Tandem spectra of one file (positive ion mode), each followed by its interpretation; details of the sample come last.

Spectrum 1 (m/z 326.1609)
- ++++ > 70 %: 118.087 [C5H12NO2+]	209.081 [C11H13O4+]
- ++ 10–30 %: 70.066 [C4H8N+]	101.060 [C5H9O2+]	165.055 [C9H9O3+]	191.071 [C11H11O3+]
- + ≤ 10 %: 72.082 [C4H10N+]	84.045	84.082 [C5H10N+]	86.097 [C5H12N+]	100.076 [C5H10NO+]	110.072	116.071 [C5H10NO2+]	120.081	130.087	163.076 [C10H11O2+]	167.071	213.124
Interpretation: Likely formula C16H23NO6 ([M+H]+, ion C16H24NO6+). Elutes at 541 s.

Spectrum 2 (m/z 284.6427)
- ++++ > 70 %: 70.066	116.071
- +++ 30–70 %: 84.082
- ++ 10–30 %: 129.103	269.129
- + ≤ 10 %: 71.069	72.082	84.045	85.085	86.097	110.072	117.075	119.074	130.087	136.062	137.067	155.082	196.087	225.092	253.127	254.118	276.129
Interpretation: Small ions: 84.082 C5H10N+, 70.066 C4H8N+. Commonly read as 84.082 (lysine or pipecolate immonium), 70.066 (proline immonium), though other structures fit. Elutes at 541 s.

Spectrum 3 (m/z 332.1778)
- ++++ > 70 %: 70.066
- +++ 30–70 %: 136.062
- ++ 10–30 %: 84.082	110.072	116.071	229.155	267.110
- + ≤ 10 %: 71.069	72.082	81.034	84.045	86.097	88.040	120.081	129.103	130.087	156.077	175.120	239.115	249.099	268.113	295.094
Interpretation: Small ions: 116.071 C5H10NO2+, 110.072 C5H8N3+, 86.097 C5H12N+, 84.082 C5H10N+, 81.034 C5H5O+, 72.082 C4H10N+, 70.066 C4H8N+. Commonly read as 110.072 (histidine immonium), 70.066 (proline immonium), though other structures fit. Elutes at 543 s.

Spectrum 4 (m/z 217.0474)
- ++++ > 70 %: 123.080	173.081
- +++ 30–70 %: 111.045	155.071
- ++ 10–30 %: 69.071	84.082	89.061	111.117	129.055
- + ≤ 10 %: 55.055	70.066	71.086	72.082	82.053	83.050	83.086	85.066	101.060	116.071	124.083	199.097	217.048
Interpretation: Small ions: 129.055 C6H9O3+, 111.045 C6H7O2+, 89.061 C4H9O2+, 84.082 C5H10N+, 83.050 C5H7O+. Commonly read as 89.061 (polyethylene glycol unit), though other structures fit. Elutes at 543 s.

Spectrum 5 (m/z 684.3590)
- ++++ > 70 %: 284.161 [C13H22N3O4+]
- +++ 30–70 %: 187.108 [C8H15N2O3+]
- ++ 10–30 %: 70.066 [C4H8N+]
- + ≤ 10 %: 126.056	171.113 [C8H15N2O2+]	175.108	181.098 [C9H13N2O2+]	195.114	199.109 [C9H15N2O3+]	203.104	209.093 [C10H13N2O3+]	282.146	285.165	385.210
Interpretation: Likely formula C30H49N7O11 ([M+H]+, ion C30H50N7O11+). This scan alone may not settle the call. Elutes at 545 s.

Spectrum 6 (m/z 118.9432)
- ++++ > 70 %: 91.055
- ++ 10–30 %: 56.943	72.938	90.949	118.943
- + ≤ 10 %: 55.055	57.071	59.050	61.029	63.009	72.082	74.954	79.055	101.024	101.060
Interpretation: Likely iron adduct ion: FeCH3O3+. Elutes at 545 s.

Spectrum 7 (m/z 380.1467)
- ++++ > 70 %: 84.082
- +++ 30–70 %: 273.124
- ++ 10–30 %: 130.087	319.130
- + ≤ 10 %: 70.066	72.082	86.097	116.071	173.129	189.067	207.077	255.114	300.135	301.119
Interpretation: Candidate ion formulas, none certain: C17H22N3O7+, score 0.63. The first would be C17H21N3O7 as [M+H]+. Assuming C17H22N3O7+: fragment formulas: 319.130 C16H19N2O5+, 301.119 C16H17N2O4+, 300.135 C16H18N3O3+, 273.124 C15H17N2O3+, 130.087 C6H12NO2+, 84.082 C5H10N+. Elutes at 546 s.

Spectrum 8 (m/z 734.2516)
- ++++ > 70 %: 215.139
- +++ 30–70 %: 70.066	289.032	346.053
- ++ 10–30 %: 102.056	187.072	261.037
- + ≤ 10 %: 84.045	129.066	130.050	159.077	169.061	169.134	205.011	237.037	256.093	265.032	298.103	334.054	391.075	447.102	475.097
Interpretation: Small ions: 102.056 C4H8NO2+, 70.066 C4H8N+. Commonly read as 70.066 (proline immonium), though other structures fit. Elutes at 547 s.

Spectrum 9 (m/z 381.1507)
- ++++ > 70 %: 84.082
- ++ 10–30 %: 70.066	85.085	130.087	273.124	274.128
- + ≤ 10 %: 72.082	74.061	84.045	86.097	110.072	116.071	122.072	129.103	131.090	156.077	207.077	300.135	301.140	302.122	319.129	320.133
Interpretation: Small ions: 130.087 C6H12NO2+, 116.071 C5H10NO2+, 110.072 C5H8N3+, 86.097 C5H12N+, 84.082 C5H10N+, 72.082 C4H10N+, 70.066 C4H8N+. Commonly read as 84.082 (lysine or pipecolate immonium), though other structures fit. Elutes at 547 s.

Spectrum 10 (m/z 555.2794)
- ++++ > 70 %: 213.124 [C10H17N2O3+]
- +++ 30–70 %: 70.066 [C4H8N+]
- ++ 10–30 %: 86.097 [C5H12N+]	116.071 [C5H10NO2+]
- + ≤ 10 %: 84.082	126.056	129.103 [C6H13N2O+]	183.150	229.119	230.078 [C8H12N3O5+]	286.141 [C12H20N3O5+]	293.114 [C14H17N2O5+]	383.194 [C17H27N4O6+]
Interpretation: Likely formula C24H38N6O9 ([M+H]+, ion C24H39N6O9+). Elutes at 548 s.

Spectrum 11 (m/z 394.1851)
- ++++ > 70 %: 70.066 [C4H8N+]	116.071 [C5H10NO2+]	394.184 [precursor]
- +++ 30–70 %: 72.082 [C4H10N+]	74.061 [C3H8NO+]	84.082 [C5H10N+]
- ++ 10–30 %: 84.045 [C4H6NO+]	86.097 [C5H12N+]	102.056 [C4H8NO2+]	110.072	120.066 [C4H10NO3+]	129.103	130.087 [C6H12NO2+]	136.076 [C8H10NO+]	156.077	171.113	192.078	220.073 [C10H13NaO4+•]	251.126 [C12H20NaO4+]	279.118	335.136 [C15H22NNaO6+•]
- + ≤ 10 %: 56.051 [C3H6N+]
Interpretation: Ion formula probably C18H29NNaO7+. Another ion of the same compound would help confirm this. Elutes at 548 s.

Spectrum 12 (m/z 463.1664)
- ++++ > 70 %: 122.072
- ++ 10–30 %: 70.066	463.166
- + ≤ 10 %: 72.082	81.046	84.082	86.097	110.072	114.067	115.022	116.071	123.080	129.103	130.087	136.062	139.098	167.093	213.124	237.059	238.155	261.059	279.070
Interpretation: Small ions: 139.098 C6H11N4+, 122.072 C6H8N3+, 116.071 C5H10NO2+, 84.082 C5H10N+, 70.066 C4H8N+. Commonly read as 70.066 (proline immonium), though other structures fit. Candidate ion formulas, none certain: C21H27N4O6S+, score 0.26. Elutes at 549 s.

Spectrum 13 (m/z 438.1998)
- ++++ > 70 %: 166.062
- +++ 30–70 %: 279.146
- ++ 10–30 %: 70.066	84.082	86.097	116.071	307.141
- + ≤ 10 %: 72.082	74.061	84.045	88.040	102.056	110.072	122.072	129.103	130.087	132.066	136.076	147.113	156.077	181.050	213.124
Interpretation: Small ions: 130.087 C6H12NO2+, 116.071 C5H10NO2+, 110.072 C5H8N3+, 86.097 C5H12N+, 84.082 C5H10N+, 72.082 C4H10N+, 70.066 C4H8N+. Commonly read as 70.066 (proline immonium), though other structures fit. Candidate ion formulas, none certain: C19H28N5O7+, score 0.16. Elutes at 550 s.

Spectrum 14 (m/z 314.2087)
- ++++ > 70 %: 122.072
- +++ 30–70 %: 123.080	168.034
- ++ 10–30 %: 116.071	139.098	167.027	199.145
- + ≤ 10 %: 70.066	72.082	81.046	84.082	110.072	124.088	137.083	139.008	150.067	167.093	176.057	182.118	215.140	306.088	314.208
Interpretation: Small ions: 139.098 C6H11N4+, 122.072 C6H8N3+, 116.071 C5H10NO2+, 110.072 C5H8N3+, 81.046 C4H5N2+, 72.082 C4H10N+, 70.066 C4H8N+. Elutes at 551 s.

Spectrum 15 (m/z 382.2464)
- ++++ > 70 %: 110.072 [C5H8N3+]	223.156 [C11H19N4O+]	251.151 [C12H19N4O2+]
- ++ 10–30 %: 70.066 [C4H8N+]	84.082 [C5H10N+]	86.097 [C5H12N+]	116.071 [C5H10NO2+]	138.067 [C6H8N3O+]
- + ≤ 10 %: 72.082 [C4H10N+]	84.045 [C4H6NO+]	129.103 [C6H13N2O+]	130.087 [C6H12NO2+]	136.076 [C8H10NO+]	156.077 [C6H10N3O2+]	178.135 [C10H16N3+]	206.130 [C11H16N3O+]	239.104 [C11H15N2O4+]	245.187 [C12H25N2O3+]	253.131	269.163 [C12H21N4O3+]	346.225 [C18H28N5O2+ (2 H2O lost)]	382.245 [precursor]
Interpretation: [M+H]+ of C18H31N5O4; a weak lead is CCC(C)C(NC(=O)C(Cc1cnc[nH]1)NC(=O)C(N)CC(C)C)C(=O)O or something close to it. Elutes at 552 s.

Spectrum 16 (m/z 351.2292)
- ++++ > 70 %: 84.082 [C5H10N+]	86.097 [C5H12N+]	222.150 [C13H20NO2+]
- +++ 30–70 %: 70.066 [C4H8N+]	130.087 [C6H12NO2+]	157.134 [C8H17N2O+]	351.229 [precursor]
- ++ 10–30 %: 72.082 [C4H10N+]	84.045 [C4H6NO+]	110.072	116.071 [C5H10NO2+]	129.103 [C6H13N2O+]	136.076 [C8H10NO+]	147.113 [C6H15N2O2+]	204.139 [C13H18NO+]	260.198
- + ≤ 10 %: 88.040 [C3H6NO2+]	102.056 [C4H8NO2+]	120.081 [C8H10N+]	175.120	200.140	259.093
Interpretation: Likely formula C19H30N2O4 ([M+H]+, ion C19H31N2O4+). Elutes at 552 s.

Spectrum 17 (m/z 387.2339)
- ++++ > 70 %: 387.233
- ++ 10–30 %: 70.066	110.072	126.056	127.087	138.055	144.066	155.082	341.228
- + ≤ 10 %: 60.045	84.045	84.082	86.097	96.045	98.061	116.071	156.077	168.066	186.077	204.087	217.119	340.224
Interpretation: Small ions: 156.077 C6H10N3O2+, 144.066 C6H10NO3+, 126.056 C6H8NO2+, 116.071 C5H10NO2+, 110.072 C5H8N3+, 98.061 C5H8NO+, 96.045 C5H6NO+, 86.097 C5H12N+, 84.082 C5H10N+, 84.045 C4H6NO+, 70.066 C4H8N+, 60.045 C2H6NO+. Commonly read as 110.072 (histidine immonium), 86.097 (leucine or isoleucine immonium), 84.082 (lysine or pipecolate immonium), though other structures fit. Elutes at 553 s.

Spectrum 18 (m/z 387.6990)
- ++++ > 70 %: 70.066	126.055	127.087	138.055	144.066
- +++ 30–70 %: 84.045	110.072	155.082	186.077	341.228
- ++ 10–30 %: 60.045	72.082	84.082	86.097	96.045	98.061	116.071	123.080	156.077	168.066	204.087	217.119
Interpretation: Small ions: 144.066 C6H10NO3+, 126.055 C6H8NO2+, 116.071 C5H10NO2+, 110.072 C5H8N3+, 98.061 C5H8NO+, 96.045 C5H6NO+, 86.097 C5H12N+, 84.082 C5H10N+, 84.045 C4H6NO+, 72.082 C4H10N+, 70.066 C4H8N+, 60.045 C2H6NO+. Commonly read as 110.072 (histidine immonium), 86.097 (leucine or isoleucine immonium), 84.082 (lysine or pipecolate immonium), though other structures fit. Elutes at 553 s.

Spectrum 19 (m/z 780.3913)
- ++++ > 70 %: 110.072 [C5H8N3+]	243.109	437.216
- +++ 30–70 %: 72.082 [C4H10N+]	225.099	227.103 [C10H15N2O4+]	340.163
- ++ 10–30 %: 70.066 [C4H8N+]	74.061 [C3H8NO+]	126.055 [C6H8NO2+]	138.067 [C6H8N3O+]	209.093 [C10H13N2O3+]	235.120	245.114	298.177 [C14H24N3O4+]	322.152	326.172 [C15H24N3O5+]	332.173	344.183 [C15H26N3O6+]	419.205
- + ≤ 10 %: 195.114 [C10H15N2O2+]	316.188 [C14H26N3O5+]
Interpretation: Ion formula probably C34H54N9O12+. Elutes at 554 s.
Chance of each structure for C34H53N9O12 [M+H]+: 16% CC(=O)NC(C(=O)NC(C(=O)NC(C(=O)N1CCCC1C(=O)N1CCCC1C(=O)NC(Cc1cnc[nH]1)C(=O)NC(CO)C(=O)O)C(C)C)C(C)O)C(C)O (in silico) | 84% none of these

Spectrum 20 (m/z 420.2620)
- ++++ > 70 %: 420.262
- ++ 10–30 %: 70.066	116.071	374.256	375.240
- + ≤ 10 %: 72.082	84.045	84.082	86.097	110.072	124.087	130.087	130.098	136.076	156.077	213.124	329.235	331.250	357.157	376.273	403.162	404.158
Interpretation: Precursor loses CO2 to 376.273. Small ions: 156.077 C6H10N3O2+, 130.098 C5H12N3O+, 130.087 C6H12NO2+, 124.087 C6H10N3+, 116.071 C5H10NO2+, 110.072 C5H8N3+, 86.097 C5H12N+, 84.082 C5H10N+, 84.045 C4H6NO+, 72.082 C4H10N+, 70.066 C4H8N+. Commonly read as 110.072 (histidine immonium), 86.097 (leucine or isoleucine immonium), 84.082 (lysine or pipecolate immonium), though other structures fit. Candidate ion formulas, none certain: C21H34N5O4+, score 0.43; C20H38NO8+, score 0.23. Elutes at 554 s.

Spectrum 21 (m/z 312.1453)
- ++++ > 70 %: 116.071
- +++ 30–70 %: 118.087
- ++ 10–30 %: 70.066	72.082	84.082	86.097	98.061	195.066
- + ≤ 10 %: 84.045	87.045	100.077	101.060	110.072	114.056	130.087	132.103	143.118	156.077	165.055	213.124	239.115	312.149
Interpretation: Candidate ion formulas, none certain: C15H22NO6+, score 0.77. Assuming C15H22NO6+: main product ions: 195.066 C10H11O4+, 165.055 C9H9O3+, 132.103 C6H14NO2+, 118.087 C5H12NO2+, 116.071 C5H10NO2+, 101.060 C5H9O2+, 98.061 C5H8NO+, 87.045 C4H7O2+, 86.097 C5H12N+, 84.082 C5H10N+, 72.082 C4H10N+, 70.066 C4H8N+. Elutes at 554 s.

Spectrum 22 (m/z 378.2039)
- ++++ > 70 %: 116.071 [C5H10NO2+]	136.076 [C8H10NO+]	263.140 [C14H19N2O3+]
- +++ 30–70 %: 70.066 [C4H8N+]	246.114 [C14H16NO3+]	279.135 [C14H19N2O4+ (C5H9NO lost)]
- ++ 10–30 %: 72.082 [C4H10N+]	84.082 [C5H10N+]	86.097 [C5H12N+]	110.072 [C5H8N3+]	147.045 [C9H7O2+]	235.145 [C13H19N2O2+]
- + ≤ 10 %: 84.045 [C4H6NO+]	100.076 [C5H10NO+]	120.081 [C8H10N+]	129.103 [C6H13N2O+]	130.087 [C6H12NO2+]	147.113 [C6H15N2O2+]	156.077 [C6H10N3O2+]	262.108 [C14H16NO4+]	361.178 [C19H25N2O5+ (NH3 lost)]	378.205 [precursor]
Interpretation: [M+H]+ of C19H27N3O5; a weak lead is Val-Tyr-Pro, CC(C)C(N)C(=O)NC(Cc1ccc(O)cc1)C(=O)N1CCCC1C(=O)O or something close to it. Likely class: Carboxylic acids and derivatives. Elutes at 555 s.
Chance of each structure for C19H27N3O5 [M+H]+: 8% Val-Tyr-Pro, CC(C)C(N)C(=O)NC(Cc1ccc(O)cc1)C(=O)N1CCCC1C(=O)O | 7% Tyr-Val-Pro, CC(C)C(NC(=O)C(N)Cc1ccc(O)cc1)C(=O)N1CCCC1C(=O)O | 85% none of these

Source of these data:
Organism: Mus musculus
MS platform: Q-Exactive
Study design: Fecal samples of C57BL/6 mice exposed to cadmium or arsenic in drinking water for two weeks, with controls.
Strain: C57BL/6
Medium: drinking water
Material: feces
Method: nanoLC Q-Exactive positive DDA
Time: 2 weeks exposure
Data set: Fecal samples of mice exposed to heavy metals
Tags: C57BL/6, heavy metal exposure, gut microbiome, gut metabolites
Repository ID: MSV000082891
